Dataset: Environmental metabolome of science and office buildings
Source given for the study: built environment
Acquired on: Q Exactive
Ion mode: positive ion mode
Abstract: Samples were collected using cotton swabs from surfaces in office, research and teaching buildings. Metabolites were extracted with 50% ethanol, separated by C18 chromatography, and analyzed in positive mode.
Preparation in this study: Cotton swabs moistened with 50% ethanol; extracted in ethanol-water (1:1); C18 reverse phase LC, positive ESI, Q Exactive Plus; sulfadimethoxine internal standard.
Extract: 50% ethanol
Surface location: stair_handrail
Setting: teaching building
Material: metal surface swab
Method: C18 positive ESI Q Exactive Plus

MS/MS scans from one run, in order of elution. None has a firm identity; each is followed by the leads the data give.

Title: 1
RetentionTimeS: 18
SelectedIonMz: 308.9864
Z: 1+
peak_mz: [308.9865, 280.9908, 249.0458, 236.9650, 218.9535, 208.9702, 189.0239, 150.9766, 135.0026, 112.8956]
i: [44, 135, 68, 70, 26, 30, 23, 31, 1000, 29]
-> Precursor loses CO to 280.9908. Candidate ion formulas, none certain: C10H11Cl2N2O3S+ 0.08.

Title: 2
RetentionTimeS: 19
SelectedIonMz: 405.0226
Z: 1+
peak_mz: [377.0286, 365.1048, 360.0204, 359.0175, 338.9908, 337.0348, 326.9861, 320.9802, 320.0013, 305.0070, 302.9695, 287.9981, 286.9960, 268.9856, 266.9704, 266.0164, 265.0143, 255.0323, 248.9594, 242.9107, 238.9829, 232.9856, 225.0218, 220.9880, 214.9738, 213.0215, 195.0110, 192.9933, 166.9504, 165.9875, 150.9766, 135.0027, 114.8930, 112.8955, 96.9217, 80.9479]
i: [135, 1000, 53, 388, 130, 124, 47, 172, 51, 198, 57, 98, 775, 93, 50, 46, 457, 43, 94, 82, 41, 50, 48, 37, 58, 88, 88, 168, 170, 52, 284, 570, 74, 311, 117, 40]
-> Precursor loses CO to 377.0286, CH2O2 to 359.0175.

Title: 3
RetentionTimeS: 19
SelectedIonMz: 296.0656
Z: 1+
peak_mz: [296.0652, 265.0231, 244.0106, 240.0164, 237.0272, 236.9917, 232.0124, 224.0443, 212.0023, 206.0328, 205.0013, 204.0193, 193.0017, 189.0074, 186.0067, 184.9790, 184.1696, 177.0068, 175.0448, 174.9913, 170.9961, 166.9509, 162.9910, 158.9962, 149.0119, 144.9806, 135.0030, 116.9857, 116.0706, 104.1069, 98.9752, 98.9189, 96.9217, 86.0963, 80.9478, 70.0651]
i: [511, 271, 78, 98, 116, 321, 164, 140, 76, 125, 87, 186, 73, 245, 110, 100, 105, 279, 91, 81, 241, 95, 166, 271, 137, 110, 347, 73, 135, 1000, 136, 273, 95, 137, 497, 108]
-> Precursor loses CH5N to 265.0231, C3H9N to 236.9917. Low-mass fragments fit 116.0706 C5H10NO2+, 104.1069 C5H14NO+, 86.0963 C5H12N+, 70.0651 C4H8N+. Commonly read as 104.1069 (choline), though other structures fit.

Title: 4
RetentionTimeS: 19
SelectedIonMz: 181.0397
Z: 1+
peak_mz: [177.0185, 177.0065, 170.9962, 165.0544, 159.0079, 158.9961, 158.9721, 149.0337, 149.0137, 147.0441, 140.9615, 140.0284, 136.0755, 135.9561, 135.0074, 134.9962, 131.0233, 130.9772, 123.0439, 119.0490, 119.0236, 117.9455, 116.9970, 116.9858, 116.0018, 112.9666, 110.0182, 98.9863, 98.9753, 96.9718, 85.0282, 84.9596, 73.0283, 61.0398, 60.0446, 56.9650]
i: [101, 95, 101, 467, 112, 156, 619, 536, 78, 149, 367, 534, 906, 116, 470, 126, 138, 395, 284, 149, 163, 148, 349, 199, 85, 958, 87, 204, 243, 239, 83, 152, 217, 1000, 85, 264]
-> Low-mass fragments fit 60.0446 C2H6NO+.

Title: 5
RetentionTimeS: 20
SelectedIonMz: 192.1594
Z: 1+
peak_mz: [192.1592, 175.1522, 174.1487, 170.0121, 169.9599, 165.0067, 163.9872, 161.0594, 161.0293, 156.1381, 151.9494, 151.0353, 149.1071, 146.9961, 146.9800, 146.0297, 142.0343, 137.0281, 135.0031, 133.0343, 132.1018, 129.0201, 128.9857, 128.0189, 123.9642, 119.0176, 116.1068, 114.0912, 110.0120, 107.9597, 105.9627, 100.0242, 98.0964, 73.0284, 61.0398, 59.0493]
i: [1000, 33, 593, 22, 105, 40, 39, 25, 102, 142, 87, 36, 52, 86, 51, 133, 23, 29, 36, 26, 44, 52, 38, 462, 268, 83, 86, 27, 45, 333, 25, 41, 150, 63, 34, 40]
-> C9H22NO3+; most likely C9H21NO3 as [M+H]+. No structure assigned.

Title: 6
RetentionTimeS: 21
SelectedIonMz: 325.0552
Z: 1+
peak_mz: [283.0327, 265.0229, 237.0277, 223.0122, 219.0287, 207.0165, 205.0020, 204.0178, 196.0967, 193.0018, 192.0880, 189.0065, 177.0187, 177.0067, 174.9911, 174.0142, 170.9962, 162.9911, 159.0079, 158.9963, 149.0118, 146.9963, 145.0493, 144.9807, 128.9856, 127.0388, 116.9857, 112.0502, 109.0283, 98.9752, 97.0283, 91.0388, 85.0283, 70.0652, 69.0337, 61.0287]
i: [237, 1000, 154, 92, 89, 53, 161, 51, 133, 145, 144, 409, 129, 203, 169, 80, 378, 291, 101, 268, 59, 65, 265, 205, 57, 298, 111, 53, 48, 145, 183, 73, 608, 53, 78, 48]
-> Low-mass fragments fit 145.0493 C6H9O4+, 127.0388 C6H7O3+, 112.0502 C4H6N3O+, 97.0283 C5H5O2+, 91.0388 C3H7O3+, 85.0283 C4H5O2+, 70.0652 C4H8N+, 69.0337 C4H5O+.

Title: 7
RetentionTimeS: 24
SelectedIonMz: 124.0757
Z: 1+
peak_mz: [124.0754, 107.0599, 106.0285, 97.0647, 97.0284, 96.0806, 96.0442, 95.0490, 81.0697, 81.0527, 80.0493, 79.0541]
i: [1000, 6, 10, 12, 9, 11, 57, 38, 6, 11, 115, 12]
ann: ["precursor", null, null, "C6H9O+", null, "C6H10N+", "C5H6NO+", "C6H7O+", "C6H9+", null, "C5H6N+", "C6H7+"]
-> The ion is C7H10NO+. This scan alone may not settle the call.

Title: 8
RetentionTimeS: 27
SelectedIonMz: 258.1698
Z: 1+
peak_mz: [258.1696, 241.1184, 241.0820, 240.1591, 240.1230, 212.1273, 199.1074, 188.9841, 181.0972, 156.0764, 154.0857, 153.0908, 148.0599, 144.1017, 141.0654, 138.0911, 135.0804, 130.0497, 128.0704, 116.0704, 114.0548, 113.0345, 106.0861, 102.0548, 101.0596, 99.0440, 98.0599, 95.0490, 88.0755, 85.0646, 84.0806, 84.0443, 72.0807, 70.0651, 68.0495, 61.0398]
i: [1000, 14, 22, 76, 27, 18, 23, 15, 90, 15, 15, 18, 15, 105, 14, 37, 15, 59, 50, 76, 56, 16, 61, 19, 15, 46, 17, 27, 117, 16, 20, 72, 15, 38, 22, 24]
ann: ["precursor", null, null, "C13H22NO3+", null, "C11H18NO3+", null, null, null, null, "C8H12NO2+", "C9H13O2+", "C5H10NO4+", "C7H14NO2+", null, "C8H12NO+", "C9H11O+", "C5H8NO3+", "C6H10NO2+", "C5H10NO2+", "C5H8NO2+", null, "C4H12NO2+", "C4H8NO2+", "C5H9O2+", "C5H7O2+", "C5H8NO+", "C6H7O+", "C4H10NO+", "C5H9O+", "C5H10N+", "C4H6NO+", "C4H10N+", "C4H8N+", "C4H6N+", null]
-> C13H24NO4+; most likely C13H23NO4 as [M+H]+. No structure assigned.

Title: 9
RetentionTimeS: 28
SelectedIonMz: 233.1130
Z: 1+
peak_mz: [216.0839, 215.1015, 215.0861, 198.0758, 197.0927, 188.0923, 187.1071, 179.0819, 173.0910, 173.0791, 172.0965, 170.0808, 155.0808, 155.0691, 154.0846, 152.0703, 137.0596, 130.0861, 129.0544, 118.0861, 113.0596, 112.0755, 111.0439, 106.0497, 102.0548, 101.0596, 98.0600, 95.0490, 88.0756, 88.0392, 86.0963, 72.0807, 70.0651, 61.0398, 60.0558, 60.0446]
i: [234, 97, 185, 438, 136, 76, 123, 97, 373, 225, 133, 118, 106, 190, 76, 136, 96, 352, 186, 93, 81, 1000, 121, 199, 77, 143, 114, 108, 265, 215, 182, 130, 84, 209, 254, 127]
ann: [null, "C9H15N2O4+", null, "C9H12NO4+", "C9H13N2O3+", "C8H14NO4+", "C8H15N2O3+", "C9H11N2O2+", "C7H13N2O3+", null, "C8H14NO3+", "C8H12NO3+", "C7H11N2O2+", "C8H11O3+", null, "C8H10NO2+", "C8H9O2+", "C6H12NO2+", "C6H9O3+", "C5H12NO2+", "C6H9O2+", "C6H10NO+", "C6H7O2+", "C3H8NO3+", "C4H8NO2+", "C5H9O2+", "C5H8NO+", "C6H7O+", "C4H10NO+", "C3H6NO2+", "C5H12N+", "C4H10N+", "C4H8N+", null, null, "C2H6NO+"]
-> Ion formula probably C9H17N2O5+.

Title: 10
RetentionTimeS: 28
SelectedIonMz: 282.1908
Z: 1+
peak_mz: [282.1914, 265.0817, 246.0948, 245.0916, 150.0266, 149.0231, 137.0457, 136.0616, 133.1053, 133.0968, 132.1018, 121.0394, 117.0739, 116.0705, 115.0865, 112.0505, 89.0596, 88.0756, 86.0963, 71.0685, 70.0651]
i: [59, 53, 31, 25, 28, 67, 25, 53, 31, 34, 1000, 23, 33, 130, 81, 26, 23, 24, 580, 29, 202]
ann: ["precursor", null, null, null, null, null, null, null, null, null, "C6H14NO2+", null, null, "C5H10NO2+", null, null, null, null, "C5H12N+", null, "C4H8N+"]
-> C12H28NO6+; most likely C12H27NO6 as [M+H]+. No structure assigned.
Possible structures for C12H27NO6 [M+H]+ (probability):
18% OCCOCCOCCOCCN(CCO)CCO
7% OCCOCCNCCOCCOCCOCCO
75% other

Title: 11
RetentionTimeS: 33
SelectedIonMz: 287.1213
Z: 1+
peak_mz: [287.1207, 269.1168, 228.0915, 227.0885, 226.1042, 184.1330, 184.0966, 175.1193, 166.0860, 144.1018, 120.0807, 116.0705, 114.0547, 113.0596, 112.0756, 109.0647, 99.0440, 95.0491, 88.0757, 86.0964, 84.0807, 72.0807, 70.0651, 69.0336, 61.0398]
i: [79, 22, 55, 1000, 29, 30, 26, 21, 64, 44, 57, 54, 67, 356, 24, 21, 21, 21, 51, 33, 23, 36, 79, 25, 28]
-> Low-mass fragments fit 120.0807 C8H10N+, 116.0705 C5H10NO2+, 114.0547 C5H8NO2+, 113.0596 C6H9O2+, 88.0757 C4H10NO+, 70.0651 C4H8N+.

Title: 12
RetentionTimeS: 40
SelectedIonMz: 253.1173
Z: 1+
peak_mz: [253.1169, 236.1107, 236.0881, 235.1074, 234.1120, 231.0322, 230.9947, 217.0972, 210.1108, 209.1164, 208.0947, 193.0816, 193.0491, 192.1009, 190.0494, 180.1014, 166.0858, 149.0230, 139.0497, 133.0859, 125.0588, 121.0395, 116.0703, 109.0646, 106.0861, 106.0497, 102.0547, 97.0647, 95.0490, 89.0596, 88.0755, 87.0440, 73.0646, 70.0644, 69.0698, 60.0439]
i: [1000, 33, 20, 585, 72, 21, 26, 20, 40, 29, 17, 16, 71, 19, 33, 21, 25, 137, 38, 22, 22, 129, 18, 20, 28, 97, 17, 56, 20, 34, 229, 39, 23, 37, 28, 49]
ann: ["precursor", null, null, "C12H15N2O3+", null, null, null, null, null, null, null, null, "C10H9O4+", null, "C10H8NO3+", null, "C9H12NO2+", "C8H5O3+", "C6H7N2O2+", null, null, "C6H5N2O+", null, null, "C4H12NO2+", "C3H8NO3+", null, "C6H9O+", null, "C4H9O2+", "C4H10NO+", "C4H7O2+", null, "C4H8N+", "C5H9+", "C2H6NO+"]
-> C12H17N2O4+; most likely C12H16N2O4 as [M+H]+. No structure assigned. This scan alone may not settle the call.

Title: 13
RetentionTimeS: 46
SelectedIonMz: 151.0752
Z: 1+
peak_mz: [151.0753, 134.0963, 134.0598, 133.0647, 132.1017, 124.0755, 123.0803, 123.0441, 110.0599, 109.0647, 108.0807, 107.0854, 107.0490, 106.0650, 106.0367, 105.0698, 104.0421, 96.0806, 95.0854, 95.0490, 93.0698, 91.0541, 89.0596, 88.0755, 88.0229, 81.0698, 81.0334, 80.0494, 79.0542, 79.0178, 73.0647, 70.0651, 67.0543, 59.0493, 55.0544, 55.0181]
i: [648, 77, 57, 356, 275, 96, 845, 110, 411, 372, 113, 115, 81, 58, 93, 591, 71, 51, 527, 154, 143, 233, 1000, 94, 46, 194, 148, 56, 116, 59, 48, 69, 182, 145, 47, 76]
ann: ["precursor", null, null, "C9H9O+", null, null, "C8H11O+", "C7H7O2+", null, "C7H9O+", null, "C8H11+", "C7H7O+", null, null, "C8H9+", null, null, "C7H11+", "C6H7O+", "C7H9+", "C7H7+", null, null, null, "C6H9+", "C5H5O+", null, "C6H7+", "C5H3O+", null, null, "C5H7+", "C3H7O+", "C4H7+", "C3H3O+"]
-> The ion is C9H11O2+.

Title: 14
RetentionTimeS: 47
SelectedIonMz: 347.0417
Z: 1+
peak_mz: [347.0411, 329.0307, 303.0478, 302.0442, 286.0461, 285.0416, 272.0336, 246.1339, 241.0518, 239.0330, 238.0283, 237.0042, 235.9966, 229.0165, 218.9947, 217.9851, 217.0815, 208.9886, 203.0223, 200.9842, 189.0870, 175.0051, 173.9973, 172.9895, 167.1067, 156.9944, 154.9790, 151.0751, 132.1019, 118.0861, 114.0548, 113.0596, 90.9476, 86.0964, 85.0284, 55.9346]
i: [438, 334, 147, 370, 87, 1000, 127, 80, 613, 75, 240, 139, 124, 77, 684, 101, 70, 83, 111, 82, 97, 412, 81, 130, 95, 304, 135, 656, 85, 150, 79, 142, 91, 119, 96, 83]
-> Precursor loses H2O to 329.0307. Low-mass fragments fit 132.1019 C6H14NO2+, 118.0861 C5H12NO2+, 114.0548 C5H8NO2+, 113.0596 C6H9O2+, 86.0964 C5H12N+, 85.0284 C4H5O2+.

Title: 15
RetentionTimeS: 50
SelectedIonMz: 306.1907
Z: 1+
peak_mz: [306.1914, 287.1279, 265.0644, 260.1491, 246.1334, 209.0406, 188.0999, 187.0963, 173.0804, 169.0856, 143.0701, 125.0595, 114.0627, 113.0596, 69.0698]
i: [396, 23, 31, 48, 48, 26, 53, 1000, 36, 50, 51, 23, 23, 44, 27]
ann: ["precursor", null, null, "C12H22NO5+", "C11H20NO5+", null, null, "C9H15O4+", null, null, "C7H11O3+", null, null, "C6H9O2+", null]
-> Ion formula probably C14H28NO6+. The call may need more than this one scan.

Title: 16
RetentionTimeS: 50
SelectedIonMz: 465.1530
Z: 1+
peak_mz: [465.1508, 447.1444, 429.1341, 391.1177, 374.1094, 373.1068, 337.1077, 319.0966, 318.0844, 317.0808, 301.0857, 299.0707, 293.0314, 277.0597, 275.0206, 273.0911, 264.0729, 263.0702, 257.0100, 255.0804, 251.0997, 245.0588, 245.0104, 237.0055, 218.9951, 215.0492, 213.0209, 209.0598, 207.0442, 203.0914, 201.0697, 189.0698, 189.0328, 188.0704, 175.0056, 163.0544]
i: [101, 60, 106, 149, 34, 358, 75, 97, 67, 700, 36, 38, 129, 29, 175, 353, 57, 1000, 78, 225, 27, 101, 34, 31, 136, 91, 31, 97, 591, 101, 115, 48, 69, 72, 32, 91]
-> Low-mass fragments fit 163.0544 C13H7+. Candidate ion formulas, none certain: C20H26N4O7P+ 0.16.
